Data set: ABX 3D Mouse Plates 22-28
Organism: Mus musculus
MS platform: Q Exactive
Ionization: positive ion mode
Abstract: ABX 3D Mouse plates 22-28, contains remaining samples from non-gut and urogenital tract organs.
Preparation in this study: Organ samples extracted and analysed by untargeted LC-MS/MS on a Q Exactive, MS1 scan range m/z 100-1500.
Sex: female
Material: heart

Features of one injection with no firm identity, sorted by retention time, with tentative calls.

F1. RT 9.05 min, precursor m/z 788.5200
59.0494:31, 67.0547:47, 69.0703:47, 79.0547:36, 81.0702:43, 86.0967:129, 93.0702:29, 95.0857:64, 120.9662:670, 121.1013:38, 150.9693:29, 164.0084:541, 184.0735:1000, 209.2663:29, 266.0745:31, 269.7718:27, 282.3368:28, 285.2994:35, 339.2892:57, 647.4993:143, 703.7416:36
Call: Losses from the precursor: C2H8NO4P to 647.4993. Ion formula C43H76NNaO8P+; adduct and structure open. Class: Glycerophospholipids. This scan alone may not settle the call.

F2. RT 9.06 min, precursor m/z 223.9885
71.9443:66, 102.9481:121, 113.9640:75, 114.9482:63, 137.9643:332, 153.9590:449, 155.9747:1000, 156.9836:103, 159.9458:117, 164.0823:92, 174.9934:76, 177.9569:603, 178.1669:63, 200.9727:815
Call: Likely inorganic or metal-containing ion.

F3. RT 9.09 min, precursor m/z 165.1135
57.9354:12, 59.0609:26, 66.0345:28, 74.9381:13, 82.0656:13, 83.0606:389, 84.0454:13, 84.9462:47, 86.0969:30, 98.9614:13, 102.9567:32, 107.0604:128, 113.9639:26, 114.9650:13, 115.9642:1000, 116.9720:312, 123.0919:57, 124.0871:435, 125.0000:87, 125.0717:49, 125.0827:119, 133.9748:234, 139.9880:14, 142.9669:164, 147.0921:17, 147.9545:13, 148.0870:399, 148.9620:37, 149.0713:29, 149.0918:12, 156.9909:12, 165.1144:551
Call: Losses from the precursor: NH3 to 148.0870. Main product ions: 148.0870 C8H10N3+, 124.0871 C6H10N3+, 83.0606 C4H7N2+. Tentative composition C8H13N4+.

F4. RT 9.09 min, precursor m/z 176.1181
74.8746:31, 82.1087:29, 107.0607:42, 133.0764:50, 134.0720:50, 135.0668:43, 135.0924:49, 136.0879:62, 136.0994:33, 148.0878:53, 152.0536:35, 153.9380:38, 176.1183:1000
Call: Losses from the precursor: C2H4 to 148.0878, C3H6 to 134.0720. Tentative composition C10H14N3+.

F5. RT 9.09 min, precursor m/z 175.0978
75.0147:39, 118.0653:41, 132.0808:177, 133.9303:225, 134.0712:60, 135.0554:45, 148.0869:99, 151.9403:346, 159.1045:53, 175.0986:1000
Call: Losses from the precursor: HCN to 148.0869. Tentative composition C9H11N4+. The call may need more than this one scan.

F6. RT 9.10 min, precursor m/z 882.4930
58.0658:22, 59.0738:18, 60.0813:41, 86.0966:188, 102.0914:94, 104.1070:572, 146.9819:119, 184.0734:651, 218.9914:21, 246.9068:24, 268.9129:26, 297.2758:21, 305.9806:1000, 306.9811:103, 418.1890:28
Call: Fragments with one fitting formula: 104.1070 C5H14NO+, 102.0914 C5H12NO+, 86.0966 C5H12N+. Commonly read as 104.1070 (choline), though other structures fit.

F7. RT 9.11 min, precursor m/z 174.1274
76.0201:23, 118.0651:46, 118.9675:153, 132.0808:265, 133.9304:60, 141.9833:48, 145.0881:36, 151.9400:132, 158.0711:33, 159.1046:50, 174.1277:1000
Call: Losses from the precursor: C3H6 to 132.0808, C4H8 to 118.0651. Fragments: 132.0808 C9H10N+, 118.0651 C8H8N+. [M+H]+ of C12H15N; best candidate, uncertain: 2,2,4-Trimethyl-1,2-dihydroquinoline, CC1=CC(C)(C)Nc2ccccc21.

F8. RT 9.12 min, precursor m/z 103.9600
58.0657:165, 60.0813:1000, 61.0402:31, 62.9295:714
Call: Likely inorganic or metal-containing ion. This scan alone may not settle the call.

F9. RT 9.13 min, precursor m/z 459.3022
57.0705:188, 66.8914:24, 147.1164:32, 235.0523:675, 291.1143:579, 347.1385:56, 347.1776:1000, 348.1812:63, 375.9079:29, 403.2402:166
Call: Losses from the precursor: C4H8 to 403.2402. Fragments: 403.2402 C24H36O3P+, 347.1776 C20H28O3P+, 291.1143 C16H20O3P+, 235.0523 C12H12O3P+, 57.0705 C4H9+. C28H44O3P+; most likely C28H43O3P as [M+H]+. No structure assigned. Class: Benzene and substituted derivatives.
Candidates for C28H43O3P [M+H]+, with the chance of each: bis(2,4-ditert-butylphenyl) hydrogen phosphite, CC(C)(C)c1ccc(OP(O)Oc2ccc(C(C)(C)C)cc2C(C)(C)C)c(C(C)(C)C)c1 (0.49); bis(3,5-ditert-butylphenyl) hydrogen phosphite, CC(C)(C)c1cc(OP(O)Oc2cc(C(C)(C)C)cc(C(C)(C)C)c2)cc(C(C)(C)C)c1 (0.03); bis(3,4-ditert-butylphenyl) hydrogen phosphite, CC(C)(C)c1ccc(OP(O)Oc2ccc(C(C)(C)C)c(C(C)(C)C)c2)cc1C(C)(C)C (0.03); none of these (0.45)

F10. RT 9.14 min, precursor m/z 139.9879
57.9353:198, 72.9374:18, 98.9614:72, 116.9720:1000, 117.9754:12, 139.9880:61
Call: Likely inorganic or metal-containing ion.

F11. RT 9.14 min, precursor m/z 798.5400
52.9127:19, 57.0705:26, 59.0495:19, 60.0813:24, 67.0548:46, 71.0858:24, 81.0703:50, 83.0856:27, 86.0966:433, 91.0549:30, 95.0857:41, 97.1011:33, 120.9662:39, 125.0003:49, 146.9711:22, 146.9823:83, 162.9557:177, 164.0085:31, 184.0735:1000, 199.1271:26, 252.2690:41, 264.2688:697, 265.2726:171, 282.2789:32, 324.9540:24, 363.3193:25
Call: Tentative composition C45H78NNaO7P+. Class: Glycerophospholipids. This scan alone may not settle the call.

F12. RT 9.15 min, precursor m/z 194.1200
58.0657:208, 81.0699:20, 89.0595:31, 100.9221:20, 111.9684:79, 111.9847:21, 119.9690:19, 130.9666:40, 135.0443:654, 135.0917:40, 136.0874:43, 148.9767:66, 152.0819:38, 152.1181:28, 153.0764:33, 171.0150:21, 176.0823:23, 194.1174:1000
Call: Main product ions: 135.0443 C8H7O2+, 58.0657 C3H8N+. C11H16NO2+; most likely C11H15NO2 as [M+H]+. No structure assigned.

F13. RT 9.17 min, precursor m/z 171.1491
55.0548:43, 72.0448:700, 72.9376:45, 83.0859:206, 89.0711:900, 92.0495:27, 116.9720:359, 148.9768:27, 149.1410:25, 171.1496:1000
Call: Assigned ions: 89.0711 C3H9N2O+, 72.0448 C3H6NO+. [M+H]+ of C9H18N2O; best candidate, uncertain: 3-Cyclohexyl-1,1-dimethylurea, CN(C)C(=O)NC1CCCCC1.
Candidates for C9H18N2O [M+H]+, with the chance of each: 3-Cyclohexyl-1,1-dimethylurea, CN(C)C(=O)NC1CCCCC1 (0.59); none of these (0.41)

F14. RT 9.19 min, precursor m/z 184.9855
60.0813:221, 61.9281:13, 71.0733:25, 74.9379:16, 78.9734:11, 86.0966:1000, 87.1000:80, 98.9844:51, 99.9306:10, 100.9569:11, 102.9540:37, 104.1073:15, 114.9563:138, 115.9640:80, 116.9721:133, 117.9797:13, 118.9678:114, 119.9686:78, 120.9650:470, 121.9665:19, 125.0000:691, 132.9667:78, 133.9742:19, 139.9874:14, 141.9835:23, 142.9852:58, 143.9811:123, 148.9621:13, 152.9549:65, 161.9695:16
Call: Likely inorganic or metal-containing ion.

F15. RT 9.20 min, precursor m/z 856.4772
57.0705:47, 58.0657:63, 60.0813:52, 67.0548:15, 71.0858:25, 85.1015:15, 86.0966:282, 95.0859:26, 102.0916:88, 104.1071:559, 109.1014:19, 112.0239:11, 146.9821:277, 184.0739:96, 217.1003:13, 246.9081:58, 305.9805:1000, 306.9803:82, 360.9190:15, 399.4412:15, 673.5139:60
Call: Fragments with one fitting formula: 104.1071 C5H14NO+, 102.0916 C5H12NO+, 86.0966 C5H12N+. Commonly read as 104.1071 (choline), though other structures fit.

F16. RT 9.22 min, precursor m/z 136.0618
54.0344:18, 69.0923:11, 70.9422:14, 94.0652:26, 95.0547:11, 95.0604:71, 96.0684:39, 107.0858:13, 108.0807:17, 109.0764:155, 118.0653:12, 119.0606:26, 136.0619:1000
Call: Ion formula C5H6N5+; adduct and structure open.
